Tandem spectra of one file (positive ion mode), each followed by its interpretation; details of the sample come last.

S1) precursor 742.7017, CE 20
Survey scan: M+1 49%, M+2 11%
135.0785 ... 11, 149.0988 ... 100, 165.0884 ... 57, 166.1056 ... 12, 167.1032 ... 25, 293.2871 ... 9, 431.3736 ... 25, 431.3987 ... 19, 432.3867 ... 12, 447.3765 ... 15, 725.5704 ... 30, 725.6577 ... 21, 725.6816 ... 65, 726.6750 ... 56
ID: Losses from the precursor: NH3 to 725.6816. No formula scored well. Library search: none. Retention 579 s.

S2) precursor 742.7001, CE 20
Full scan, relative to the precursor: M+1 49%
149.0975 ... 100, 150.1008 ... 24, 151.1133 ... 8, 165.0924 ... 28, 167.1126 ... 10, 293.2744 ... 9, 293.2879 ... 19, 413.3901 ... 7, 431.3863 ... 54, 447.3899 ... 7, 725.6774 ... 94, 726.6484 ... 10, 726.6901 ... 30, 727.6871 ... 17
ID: Losses from the precursor: NH3 to 725.6774. Small ions: 151.1133 C10H15O+. No formula scored well. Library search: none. Retention 575 s.

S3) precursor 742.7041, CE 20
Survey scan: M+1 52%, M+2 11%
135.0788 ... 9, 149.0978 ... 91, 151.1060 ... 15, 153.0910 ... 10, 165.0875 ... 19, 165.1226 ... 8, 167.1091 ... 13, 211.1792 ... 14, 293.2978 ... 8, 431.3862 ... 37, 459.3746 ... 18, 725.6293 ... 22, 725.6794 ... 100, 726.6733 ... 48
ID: Losses from the precursor: NH3 to 725.6794. Small ions: 151.1060 C5H15N2O3+. No formula scored well. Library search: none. Retention 580 s.

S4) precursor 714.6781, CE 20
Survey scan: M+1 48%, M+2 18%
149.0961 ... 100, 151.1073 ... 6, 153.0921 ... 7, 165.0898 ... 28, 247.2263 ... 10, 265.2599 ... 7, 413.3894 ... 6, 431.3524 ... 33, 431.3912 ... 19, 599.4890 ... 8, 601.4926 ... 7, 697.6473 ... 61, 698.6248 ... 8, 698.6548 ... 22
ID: Losses from the precursor: NH3 to 697.6473. Ranked ion formulas (unconfirmed): C47H88NO3+ 0.55; C44H92NO3S+ 0.10. The first would be C47H84O3 as [M+NH4]+. If C47H88NO3+: fragment formulas: 697.6473 C47H85O3+, 431.3912 C29H51O2+, 431.3524 C28H47O3+, 247.2263 C14H31O3+, 165.0898 C10H13O2+, 153.0921 C9H13O2+, 149.0961 C10H13O+. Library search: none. Retention 544 s.

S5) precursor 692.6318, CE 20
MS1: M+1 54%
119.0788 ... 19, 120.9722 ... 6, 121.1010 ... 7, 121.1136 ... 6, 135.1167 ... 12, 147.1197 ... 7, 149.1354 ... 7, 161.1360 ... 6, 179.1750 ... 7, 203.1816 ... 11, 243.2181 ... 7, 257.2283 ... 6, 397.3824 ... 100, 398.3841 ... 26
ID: Likely SE 29:1/18:3, CCC=CCC=CCC=CCCCCCCCC(=O)OC1CCC2(C)C(=CCC3C2CCC2(C)C(C(C)CCC(CC)C(C)C)CCC32)C1 or a close isomer (C47H78O2, [M+NH4]+). Confidence 0.75. Retention 544 s.
Chance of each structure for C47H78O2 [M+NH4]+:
  SE 29:1/18:3, CCC=CCC=CCC=CCCCCCCCC(=O)OC1CCC2(C)C(=CCC3C2CCC2(C)C(C(C)CCC(CC)C(C)C)CCC32)C1 (0.43)
  CCCCCC=CCC=CCC=CCCCCC(=O)OC1CCC2(C)C(=CCC3C2CCC2(C)C(C(C)CCC(CC)C(C)C)CCC32)C1 (0.11)
  CCC=CCC=CCC=CCCCCCCCCC(=O)OC1CCC2(C)C(=CCC3C2CCC2(C)C(C(C)CCC(C)C(C)C)CCC32)C1 (0.06)
  CC=C(CCC(C)C1CCC2C3CC=C4CC(OC(=O)CCCCCCCC=CCC=CCCCCC)CCC4(C)C3CCC12C)C(C)C (0.04)
  other (0.36)
Annotated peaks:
  135.1167 = C10H15+
  203.1816 = C15H23+
  257.2283 = C19H29+
  397.3824 = C29H49+

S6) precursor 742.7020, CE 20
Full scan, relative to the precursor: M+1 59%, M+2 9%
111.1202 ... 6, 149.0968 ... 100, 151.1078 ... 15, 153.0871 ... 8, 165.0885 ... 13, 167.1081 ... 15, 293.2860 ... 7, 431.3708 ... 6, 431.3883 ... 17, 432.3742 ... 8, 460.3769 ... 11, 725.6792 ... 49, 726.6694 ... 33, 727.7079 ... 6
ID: Losses from the precursor: NH3 to 725.6792. Ranked ion formulas (unconfirmed): C44H92N3O5+ 0.13. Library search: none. Retention 579 s.

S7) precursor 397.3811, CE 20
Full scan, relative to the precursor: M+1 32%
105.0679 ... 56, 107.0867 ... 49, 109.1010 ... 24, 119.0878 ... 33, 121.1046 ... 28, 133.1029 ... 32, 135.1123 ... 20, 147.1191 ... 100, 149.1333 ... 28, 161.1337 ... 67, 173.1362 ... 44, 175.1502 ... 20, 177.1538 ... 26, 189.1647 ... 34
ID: The ion is C29H49+. May be an in-source fragment. Some main peaks are unassigned, so the spectrum may be mixed. Retention 539 s.

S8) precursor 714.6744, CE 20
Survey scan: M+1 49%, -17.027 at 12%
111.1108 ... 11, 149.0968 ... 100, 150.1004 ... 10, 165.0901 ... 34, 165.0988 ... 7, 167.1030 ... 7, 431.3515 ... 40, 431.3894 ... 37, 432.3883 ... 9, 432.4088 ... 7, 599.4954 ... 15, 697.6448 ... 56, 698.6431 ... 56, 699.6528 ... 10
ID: Losses from the precursor: NH3 to 697.6448. Ranked ion formulas (unconfirmed): C47H88NO3+ 0.87. The first would be C47H84O3 as [M+NH4]+. If C47H88NO3+: fragments: 698.6431 C46H84NO3+, 697.6448 C47H85O3+, 432.3883 C28H50NO2+, 431.3894 C29H51O2+, 431.3515 C28H47O3+, 165.0901 C10H13O2+, 149.0968 C10H13O+. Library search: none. Retention 548 s.

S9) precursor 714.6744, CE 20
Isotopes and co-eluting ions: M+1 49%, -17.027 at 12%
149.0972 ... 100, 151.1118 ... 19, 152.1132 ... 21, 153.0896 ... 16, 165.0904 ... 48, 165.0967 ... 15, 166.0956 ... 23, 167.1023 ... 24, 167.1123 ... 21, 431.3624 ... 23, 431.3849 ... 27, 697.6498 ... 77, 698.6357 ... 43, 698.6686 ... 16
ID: Losses from the precursor: NH3 to 697.6498. No formula scored well. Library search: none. Retention 547 s.

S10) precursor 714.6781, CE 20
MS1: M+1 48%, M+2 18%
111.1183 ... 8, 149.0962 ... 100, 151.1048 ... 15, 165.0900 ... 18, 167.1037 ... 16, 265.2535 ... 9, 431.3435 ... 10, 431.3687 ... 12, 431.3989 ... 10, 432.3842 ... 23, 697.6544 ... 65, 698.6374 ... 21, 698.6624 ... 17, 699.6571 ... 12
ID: Losses from the precursor: NH3 to 697.6544. Small ions: 111.1183 C8H15+. No formula scored well. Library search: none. Retention 543 s.

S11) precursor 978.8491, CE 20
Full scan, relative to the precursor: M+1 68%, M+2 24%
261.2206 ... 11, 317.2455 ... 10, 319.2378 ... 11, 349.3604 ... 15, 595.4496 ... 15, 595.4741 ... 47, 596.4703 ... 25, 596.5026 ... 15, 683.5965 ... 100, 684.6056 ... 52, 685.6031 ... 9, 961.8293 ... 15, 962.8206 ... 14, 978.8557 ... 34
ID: The ion is C63H112NO6+. This scan alone may not settle the call. Confidence 0.94. Retention 538 s.
Annotated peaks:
  261.2206 = C18H29O+
  317.2455 = C21H33O2+
  595.4741 = C39H63O4+
  596.4703 = C38H62NO4+
  596.5026 = C39H66NO3+
  683.5965 = C45H79O4+
  961.8293 = C63H109O6+ loss of NH3
  962.8206 = C62H108NO6+ loss of CH4
  978.8557 = precursor

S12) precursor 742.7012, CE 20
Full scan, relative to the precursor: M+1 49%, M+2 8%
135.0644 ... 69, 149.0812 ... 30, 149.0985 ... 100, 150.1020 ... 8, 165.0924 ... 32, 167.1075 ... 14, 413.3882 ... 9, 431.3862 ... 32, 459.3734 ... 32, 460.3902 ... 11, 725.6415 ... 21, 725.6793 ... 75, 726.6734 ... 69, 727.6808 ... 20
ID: Losses from the precursor: NH3 to 725.6793. No formula scored well. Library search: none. Retention 576 s.

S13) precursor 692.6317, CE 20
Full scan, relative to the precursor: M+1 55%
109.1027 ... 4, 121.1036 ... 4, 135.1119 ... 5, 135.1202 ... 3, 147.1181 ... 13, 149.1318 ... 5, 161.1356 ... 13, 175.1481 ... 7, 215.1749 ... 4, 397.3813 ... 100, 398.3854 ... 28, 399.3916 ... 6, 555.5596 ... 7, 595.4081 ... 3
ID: Ion C47H82NO2+, likely [M+NH4]+ of C47H78O2; structure open. Class: Steroids and steroid derivatives. This scan alone may not settle the call. Confidence 0.90. Retention 543 s.
Chance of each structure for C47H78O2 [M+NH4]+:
  SE 29:1/18:3, CCC=CCC=CCC=CCCCCCCCC(=O)OC1CCC2(C)C(=CCC3C2CCC2(C)C(C(C)CCC(CC)C(C)C)CCC32)C1 (0.18)
  CCCCCC=CCC=CCC=CCCCCC(=O)OC1CCC2(C)C(=CCC3C2CCC2(C)C(C(C)CCC(CC)C(C)C)CCC32)C1 (0.12)
  CCC=CCC=CCC=CCCCCCCCCC(=O)OC1CCC2(C)C(=CCC3C2CCC2(C)C(C(C)CCC(C)C(C)C)CCC32)C1 (0.06)
  other (0.64)
Annotated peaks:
  109.1027 = C8H13+
  147.1181 = C11H15+
  149.1318 = C11H17+
  175.1481 = C13H19+
  397.3813 = C29H49+

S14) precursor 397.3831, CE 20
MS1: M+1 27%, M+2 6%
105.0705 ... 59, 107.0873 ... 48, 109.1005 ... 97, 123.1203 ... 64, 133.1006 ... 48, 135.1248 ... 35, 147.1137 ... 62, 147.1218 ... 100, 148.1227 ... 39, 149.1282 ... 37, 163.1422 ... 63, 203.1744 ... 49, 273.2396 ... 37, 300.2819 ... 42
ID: Best ion formula, uncertain: C29H49+. May be an in-source fragment. Some main peaks are unassigned, so the spectrum may be mixed. Retention 544 s.

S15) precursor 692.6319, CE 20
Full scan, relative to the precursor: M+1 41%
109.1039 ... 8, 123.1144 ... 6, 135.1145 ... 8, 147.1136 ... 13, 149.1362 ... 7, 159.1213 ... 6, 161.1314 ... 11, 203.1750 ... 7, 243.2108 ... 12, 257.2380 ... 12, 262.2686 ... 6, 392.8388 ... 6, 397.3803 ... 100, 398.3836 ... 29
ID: Ion C47H82NO2+, likely [M+NH4]+ of C47H78O2; structure open. Class: Steroids and steroid derivatives. Confidence 0.97. Retention 546 s.
Chance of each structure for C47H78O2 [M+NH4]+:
  SE 29:1/18:3, CCC=CCC=CCC=CCCCCCCCC(=O)OC1CCC2(C)C(=CCC3C2CCC2(C)C(C(C)CCC(CC)C(C)C)CCC32)C1 (0.22)
  CCCCCC=CCC=CCC=CCCCCC(=O)OC1CCC2(C)C(=CCC3C2CCC2(C)C(C(C)CCC(CC)C(C)C)CCC32)C1 (0.08)
  CCC=CCC=CCC=CCCCCCCCCC(=O)OC1CCC2(C)C(=CCC3C2CCC2(C)C(C(C)CCC(C)C(C)C)CCC32)C1 (0.05)
  other (0.65)
Annotated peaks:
  161.1314 = C12H17+
  243.2108 = C18H27+
  397.3803 = C29H49+

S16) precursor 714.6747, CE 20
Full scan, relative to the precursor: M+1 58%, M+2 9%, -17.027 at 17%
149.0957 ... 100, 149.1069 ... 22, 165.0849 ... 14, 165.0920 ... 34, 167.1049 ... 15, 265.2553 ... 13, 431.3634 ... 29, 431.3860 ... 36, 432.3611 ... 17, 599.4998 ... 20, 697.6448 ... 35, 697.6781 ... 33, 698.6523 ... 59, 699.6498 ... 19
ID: Losses from the precursor: NH3 to 697.6448. Ranked ion formulas (unconfirmed): C47H88NO3+ 0.72. The first would be C47H84O3 as [M+NH4]+. If C47H88NO3+: assigned ions: 698.6523 C46H84NO3+, 697.6448 C47H85O3+, 431.3860 C29H51O2+, 265.2553 C18H33O+, 167.1049 C10H15O2+, 165.0920 C10H13O2+, 149.0957 C10H13O+. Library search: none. Retention 542 s.

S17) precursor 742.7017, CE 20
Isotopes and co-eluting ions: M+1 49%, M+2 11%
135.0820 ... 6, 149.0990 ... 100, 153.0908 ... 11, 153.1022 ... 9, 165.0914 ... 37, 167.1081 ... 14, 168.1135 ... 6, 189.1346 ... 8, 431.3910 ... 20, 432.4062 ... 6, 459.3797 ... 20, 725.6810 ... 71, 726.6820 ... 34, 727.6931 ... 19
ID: Losses from the precursor: NH3 to 725.6810. No formula scored well. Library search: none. Retention 579 s.

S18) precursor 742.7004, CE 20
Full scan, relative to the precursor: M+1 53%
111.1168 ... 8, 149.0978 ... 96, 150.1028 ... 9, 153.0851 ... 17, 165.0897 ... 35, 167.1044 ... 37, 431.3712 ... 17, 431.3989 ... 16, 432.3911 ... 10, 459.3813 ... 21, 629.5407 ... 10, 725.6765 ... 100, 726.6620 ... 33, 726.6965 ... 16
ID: Losses from the precursor: NH3 to 725.6765. Small ions: 111.1168 C8H15+. No formula scored well. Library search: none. Retention 576 s.

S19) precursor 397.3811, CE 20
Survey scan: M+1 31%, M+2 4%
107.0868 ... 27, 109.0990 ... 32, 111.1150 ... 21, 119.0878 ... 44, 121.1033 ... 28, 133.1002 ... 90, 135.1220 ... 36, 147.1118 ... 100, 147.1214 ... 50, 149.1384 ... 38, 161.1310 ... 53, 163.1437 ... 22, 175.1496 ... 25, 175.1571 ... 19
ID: The ion is C29H49+. May be an in-source fragment. Some main peaks are unassigned, so the spectrum may be mixed. Retention 536 s.

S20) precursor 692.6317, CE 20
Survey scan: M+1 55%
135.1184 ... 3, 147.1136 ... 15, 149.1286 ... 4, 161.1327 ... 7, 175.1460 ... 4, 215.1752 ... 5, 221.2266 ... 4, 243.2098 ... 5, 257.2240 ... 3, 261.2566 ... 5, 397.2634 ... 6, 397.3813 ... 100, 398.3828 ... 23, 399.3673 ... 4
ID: Ion C47H82NO2+, likely [M+NH4]+ of C47H78O2; structure open. This scan alone may not settle the call. Confidence 0.90. Retention 543 s.
Chance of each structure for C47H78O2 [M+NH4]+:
  SE 29:1/18:3, CCC=CCC=CCC=CCCCCCCCC(=O)OC1CCC2(C)C(=CCC3C2CCC2(C)C(C(C)CCC(CC)C(C)C)CCC32)C1 (0.18)
  CCCCCC=CCC=CCC=CCCCCC(=O)OC1CCC2(C)C(=CCC3C2CCC2(C)C(C(C)CCC(CC)C(C)C)CCC32)C1 (0.12)
  CCC=CCC=CCC=CCCCCCCCCC(=O)OC1CCC2(C)C(=CCC3C2CCC2(C)C(C(C)CCC(C)C(C)C)CCC32)C1 (0.06)
  other (0.64)
Annotated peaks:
  161.1327 = C12H17+
  243.2098 = C18H27+
  261.2566 = C19H33+
  397.3813 = C29H49+

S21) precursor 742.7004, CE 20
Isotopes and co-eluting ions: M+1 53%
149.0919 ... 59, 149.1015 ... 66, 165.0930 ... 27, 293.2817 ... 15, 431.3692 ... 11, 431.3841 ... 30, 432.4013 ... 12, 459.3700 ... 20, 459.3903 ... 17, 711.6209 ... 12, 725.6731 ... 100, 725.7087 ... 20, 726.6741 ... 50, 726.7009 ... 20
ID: Losses from the precursor: NH3 to 725.6731. No formula scored well. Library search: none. Retention 576 s.

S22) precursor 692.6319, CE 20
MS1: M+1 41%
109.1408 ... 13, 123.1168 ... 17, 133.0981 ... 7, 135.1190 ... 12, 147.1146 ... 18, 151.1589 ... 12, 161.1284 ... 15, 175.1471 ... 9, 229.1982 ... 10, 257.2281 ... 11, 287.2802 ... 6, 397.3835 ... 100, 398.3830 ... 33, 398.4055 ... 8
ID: Ion C47H82NO2+, likely [M+NH4]+ of C47H78O2; structure open. This scan alone may not settle the call. Confidence 0.90. Retention 545 s.
Chance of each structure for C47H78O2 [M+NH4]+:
  SE 29:1/18:3, CCC=CCC=CCC=CCCCCCCCC(=O)OC1CCC2(C)C(=CCC3C2CCC2(C)C(C(C)CCC(CC)C(C)C)CCC32)C1 (0.18)
  CCCCCC=CCC=CCC=CCCCCC(=O)OC1CCC2(C)C(=CCC3C2CCC2(C)C(C(C)CCC(CC)C(C)C)CCC32)C1 (0.12)
  CCC=CCC=CCC=CCCCCCCCCC(=O)OC1CCC2(C)C(=CCC3C2CCC2(C)C(C(C)CCC(C)C(C)C)CCC32)C1 (0.06)
  other (0.64)
Annotated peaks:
  123.1168 = C9H15+
  175.1471 = C13H19+
  257.2281 = C19H29+
  397.3835 = C29H49+

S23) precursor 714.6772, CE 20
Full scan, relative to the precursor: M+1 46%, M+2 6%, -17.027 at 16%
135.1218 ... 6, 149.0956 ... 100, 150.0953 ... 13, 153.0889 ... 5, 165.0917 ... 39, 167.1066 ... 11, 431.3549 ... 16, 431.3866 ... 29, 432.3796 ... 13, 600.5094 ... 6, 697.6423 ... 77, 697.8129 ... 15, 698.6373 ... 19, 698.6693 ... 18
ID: Ranked ion formulas (unconfirmed): C47H88NO3+ 0.68. The first would be C47H84O3 as [M+NH4]+. If C47H88NO3+: main product ions: 698.6373 C46H84NO3+, 697.6423 C47H85O3+, 432.3796 C28H50NO2+, 431.3866 C29H51O2+, 431.3549 C28H47O3+, 167.1066 C10H15O2+, 165.0917 C10H13O2+, 149.0956 C10H13O+. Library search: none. Retention 547 s.

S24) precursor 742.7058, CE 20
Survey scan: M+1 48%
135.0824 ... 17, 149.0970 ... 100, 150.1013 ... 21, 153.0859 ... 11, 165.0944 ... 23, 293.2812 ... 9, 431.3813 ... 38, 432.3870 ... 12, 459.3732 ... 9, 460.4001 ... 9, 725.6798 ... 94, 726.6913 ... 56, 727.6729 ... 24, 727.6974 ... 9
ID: Losses from the precursor: NH3 to 725.6798. No formula scored well. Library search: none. Retention 577 s.

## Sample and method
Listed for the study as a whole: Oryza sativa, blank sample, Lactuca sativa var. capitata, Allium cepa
Instrument: Waters Xevo G2 Q-Tof
This injection: tissue: leaf, stem; organism: Eutrema japonicum
Data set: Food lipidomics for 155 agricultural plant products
